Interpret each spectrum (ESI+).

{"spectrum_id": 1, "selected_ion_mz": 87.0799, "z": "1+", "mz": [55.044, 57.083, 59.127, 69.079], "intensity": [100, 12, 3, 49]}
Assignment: The ion is C5H11O+. A better scan would help confirm this. Much of the strong signal is not assigned to this ion. Elutes at 14.0 min.

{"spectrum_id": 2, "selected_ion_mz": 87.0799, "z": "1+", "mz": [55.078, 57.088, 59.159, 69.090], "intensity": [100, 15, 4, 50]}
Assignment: Tentative composition C5H11O+. A better scan would help confirm this. Much of the strong signal is not assigned to this ion. Elutes at 14.0 min.

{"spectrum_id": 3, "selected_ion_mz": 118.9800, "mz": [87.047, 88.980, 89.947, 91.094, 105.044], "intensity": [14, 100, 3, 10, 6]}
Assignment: Reads as inorganic or metal-containing ion. A better scan would help confirm this. Estimated probability 0.78. Elutes at 14.2 min.

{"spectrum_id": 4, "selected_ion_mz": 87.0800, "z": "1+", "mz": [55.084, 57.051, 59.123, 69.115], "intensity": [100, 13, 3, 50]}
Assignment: Tentative composition C5H11O+. A better scan would help confirm this. Much of the strong signal is not assigned to this ion. Elutes at 14.2 min.

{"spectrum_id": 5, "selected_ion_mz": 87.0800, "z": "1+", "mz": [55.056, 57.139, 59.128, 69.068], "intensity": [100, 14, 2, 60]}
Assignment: C5H11O+; most likely C5H10O as [M+H]+. No structure assigned. Class: Organooxygen compounds. Estimated probability 0.98. Elutes at 14.3 min.
Assigned peaks: m/z 55.056 C4H7+ loss of CH4O
Possible structures for C5H10O [M+H]+ (probability): Pentanal, CCCCC=O: 6%; 2-Pentanone, CCCC(C)=O: 5%; Isovaleraldehyde, CC(C)CC=O: 5%; other: 84%

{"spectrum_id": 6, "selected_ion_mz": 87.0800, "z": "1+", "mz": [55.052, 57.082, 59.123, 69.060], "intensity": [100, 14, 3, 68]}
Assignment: Tentative composition C5H11O+. A better scan would help confirm this. Much of the strong signal is not assigned to this ion. Elutes at 14.3 min.

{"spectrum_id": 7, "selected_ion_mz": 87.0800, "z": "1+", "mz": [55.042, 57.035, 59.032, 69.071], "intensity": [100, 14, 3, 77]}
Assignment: The ion is C5H11O+. A better scan would help confirm this. Much of the strong signal is not assigned to this ion. Elutes at 14.4 min.

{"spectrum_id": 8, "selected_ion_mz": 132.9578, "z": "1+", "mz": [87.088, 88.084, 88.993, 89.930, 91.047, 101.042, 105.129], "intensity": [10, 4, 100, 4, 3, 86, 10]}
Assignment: Reads as inorganic or metal-containing ion. A better scan would help confirm this. Estimated probability 0.63. Elutes at 14.5 min.

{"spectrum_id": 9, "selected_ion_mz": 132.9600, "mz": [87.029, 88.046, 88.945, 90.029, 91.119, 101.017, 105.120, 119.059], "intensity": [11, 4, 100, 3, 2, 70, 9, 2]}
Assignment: Reads as inorganic or metal-containing ion. A better scan would help confirm this. Estimated probability 0.78. Elutes at 14.9 min.

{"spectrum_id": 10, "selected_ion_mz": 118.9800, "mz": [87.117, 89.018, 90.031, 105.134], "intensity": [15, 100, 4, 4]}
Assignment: Reads as inorganic or metal-containing ion. A better scan would help confirm this. Estimated probability 0.78. Elutes at 15.2 min.

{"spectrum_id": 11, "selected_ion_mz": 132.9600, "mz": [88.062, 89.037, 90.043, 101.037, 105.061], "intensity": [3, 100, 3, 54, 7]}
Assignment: Reads as inorganic or metal-containing ion. A better scan would help confirm this. Estimated probability 0.78. Elutes at 15.2 min.

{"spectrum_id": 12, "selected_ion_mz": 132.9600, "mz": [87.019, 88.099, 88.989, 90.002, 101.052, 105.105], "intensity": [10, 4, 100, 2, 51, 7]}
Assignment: Reads as inorganic or metal-containing ion. A better scan would help confirm this. Estimated probability 0.78. Elutes at 15.7 min.

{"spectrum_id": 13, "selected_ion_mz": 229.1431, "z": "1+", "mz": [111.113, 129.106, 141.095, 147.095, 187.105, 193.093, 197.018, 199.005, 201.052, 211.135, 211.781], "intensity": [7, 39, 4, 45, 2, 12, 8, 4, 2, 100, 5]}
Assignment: Tentative composition C12H21O4+. A better scan would help confirm this. Estimated probability 0.70. Elutes at 16.0 min.
Assigned peaks: m/z 211.135 C12H19O3+ loss of H2O

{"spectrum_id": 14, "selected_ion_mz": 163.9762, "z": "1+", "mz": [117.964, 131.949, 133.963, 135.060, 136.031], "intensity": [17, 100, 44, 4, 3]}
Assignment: Reads as inorganic or metal-containing ion. Estimated probability 0.65. Elutes at 16.5 min.

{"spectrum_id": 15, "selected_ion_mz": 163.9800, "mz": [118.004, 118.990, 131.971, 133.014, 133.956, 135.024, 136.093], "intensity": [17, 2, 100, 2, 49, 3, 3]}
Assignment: Reads as inorganic or metal-containing ion. A better scan would help confirm this. Estimated probability 0.78. Elutes at 16.8 min.

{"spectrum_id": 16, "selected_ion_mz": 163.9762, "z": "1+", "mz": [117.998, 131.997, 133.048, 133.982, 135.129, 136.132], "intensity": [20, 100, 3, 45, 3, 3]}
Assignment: Reads as inorganic or metal-containing ion. A better scan would help confirm this. Estimated probability 0.76. Elutes at 17.3 min.

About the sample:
Sample origin: Homo sapiens
Instrument: LTQ Orbitrap Velos (Thermo Scientific)
Study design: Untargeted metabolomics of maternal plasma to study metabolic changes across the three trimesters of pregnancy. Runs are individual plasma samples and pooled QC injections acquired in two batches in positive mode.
Sample: material: maternal plasma
Title: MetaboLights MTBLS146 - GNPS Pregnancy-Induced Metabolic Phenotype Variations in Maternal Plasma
